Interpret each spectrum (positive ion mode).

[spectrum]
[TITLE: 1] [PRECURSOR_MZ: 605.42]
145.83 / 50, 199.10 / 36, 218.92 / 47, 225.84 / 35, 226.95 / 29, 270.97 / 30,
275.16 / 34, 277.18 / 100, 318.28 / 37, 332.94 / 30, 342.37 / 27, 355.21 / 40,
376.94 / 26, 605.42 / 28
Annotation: Tentative composition C30H62NaO10+. Another ion of the same compound would help confirm this. tR 409 s.

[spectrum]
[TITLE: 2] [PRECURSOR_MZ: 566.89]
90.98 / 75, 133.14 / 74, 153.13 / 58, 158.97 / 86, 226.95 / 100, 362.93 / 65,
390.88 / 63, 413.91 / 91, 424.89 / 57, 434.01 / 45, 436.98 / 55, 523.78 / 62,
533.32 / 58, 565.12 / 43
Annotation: Likely inorganic or metal-containing ion. (p = 0.65). tR 455 s.

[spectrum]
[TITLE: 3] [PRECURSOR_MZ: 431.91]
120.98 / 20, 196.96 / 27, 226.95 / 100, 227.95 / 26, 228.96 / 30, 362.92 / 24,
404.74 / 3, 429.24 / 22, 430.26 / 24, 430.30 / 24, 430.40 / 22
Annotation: Likely inorganic or metal-containing ion. (p = 0.65). tR 463 s.

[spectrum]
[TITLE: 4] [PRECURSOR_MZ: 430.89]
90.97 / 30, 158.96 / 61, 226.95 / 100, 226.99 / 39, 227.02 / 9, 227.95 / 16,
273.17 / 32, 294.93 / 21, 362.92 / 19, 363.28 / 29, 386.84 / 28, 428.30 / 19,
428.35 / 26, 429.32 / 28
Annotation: Likely inorganic or metal-containing ion. (p = 0.65). tR 471 s.

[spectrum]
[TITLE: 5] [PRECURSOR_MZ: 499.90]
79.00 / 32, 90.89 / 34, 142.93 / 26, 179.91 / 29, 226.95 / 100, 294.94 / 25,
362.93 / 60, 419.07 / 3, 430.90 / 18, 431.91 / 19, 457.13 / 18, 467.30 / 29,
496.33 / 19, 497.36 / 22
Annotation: Likely inorganic or metal-containing ion. (p = 0.65). tR 484 s.

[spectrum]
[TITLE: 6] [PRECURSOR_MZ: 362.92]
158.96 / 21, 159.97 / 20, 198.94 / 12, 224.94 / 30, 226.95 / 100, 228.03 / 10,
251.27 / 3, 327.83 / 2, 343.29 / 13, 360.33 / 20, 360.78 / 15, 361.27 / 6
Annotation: Likely inorganic or metal-containing ion. (p = 0.65). tR 493 s.

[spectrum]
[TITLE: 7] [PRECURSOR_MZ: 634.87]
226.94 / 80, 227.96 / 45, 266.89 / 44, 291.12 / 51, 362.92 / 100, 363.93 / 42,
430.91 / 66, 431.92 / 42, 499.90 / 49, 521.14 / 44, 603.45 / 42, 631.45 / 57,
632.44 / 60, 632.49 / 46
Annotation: Likely inorganic or metal-containing ion. (p = 0.65). tR 494 s.

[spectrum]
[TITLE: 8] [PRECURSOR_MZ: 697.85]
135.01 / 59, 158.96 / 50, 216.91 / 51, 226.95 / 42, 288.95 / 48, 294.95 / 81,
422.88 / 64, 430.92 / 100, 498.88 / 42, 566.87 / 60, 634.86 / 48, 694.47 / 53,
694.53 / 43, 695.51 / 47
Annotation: Likely inorganic or metal-containing ion. (p = 0.65). tR 548 s.

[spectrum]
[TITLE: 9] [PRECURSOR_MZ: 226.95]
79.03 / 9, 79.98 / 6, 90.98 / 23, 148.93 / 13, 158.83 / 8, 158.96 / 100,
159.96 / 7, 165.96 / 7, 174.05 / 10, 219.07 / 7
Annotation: Likely inorganic or metal-containing ion. (p = 0.65). tR 585 s.

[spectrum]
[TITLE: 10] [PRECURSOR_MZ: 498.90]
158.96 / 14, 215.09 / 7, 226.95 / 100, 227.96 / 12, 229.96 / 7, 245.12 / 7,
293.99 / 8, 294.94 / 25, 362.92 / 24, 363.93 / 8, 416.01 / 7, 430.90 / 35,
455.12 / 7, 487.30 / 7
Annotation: Likely inorganic or metal-containing ion. (p = 0.65). tR 588 s.

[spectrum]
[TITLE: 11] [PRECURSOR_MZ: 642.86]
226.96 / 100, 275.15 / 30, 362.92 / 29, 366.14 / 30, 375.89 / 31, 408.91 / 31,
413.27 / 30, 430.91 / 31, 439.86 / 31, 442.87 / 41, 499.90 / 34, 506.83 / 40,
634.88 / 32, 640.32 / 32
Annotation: Likely inorganic or metal-containing ion. (p = 0.65). tR 597 s.

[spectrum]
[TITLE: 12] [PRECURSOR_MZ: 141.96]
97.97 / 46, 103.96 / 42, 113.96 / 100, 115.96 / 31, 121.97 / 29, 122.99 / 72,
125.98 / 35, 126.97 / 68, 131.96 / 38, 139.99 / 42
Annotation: Likely inorganic or metal-containing ion. (p = 0.65). tR 600 s.

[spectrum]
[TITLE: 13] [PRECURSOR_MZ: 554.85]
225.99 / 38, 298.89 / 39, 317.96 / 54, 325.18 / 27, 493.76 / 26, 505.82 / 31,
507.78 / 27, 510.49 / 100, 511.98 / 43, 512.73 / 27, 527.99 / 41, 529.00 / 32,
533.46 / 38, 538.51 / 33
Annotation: Likely inorganic or metal-containing ion. (p = 0.65). tR 600 s.

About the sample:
Organism or sample type: Homo sapiens
Mass spectrometer: maXis
Preparation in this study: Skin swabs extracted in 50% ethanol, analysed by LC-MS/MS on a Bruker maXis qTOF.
Run details: material: facial skin swab; time: day 9
Study: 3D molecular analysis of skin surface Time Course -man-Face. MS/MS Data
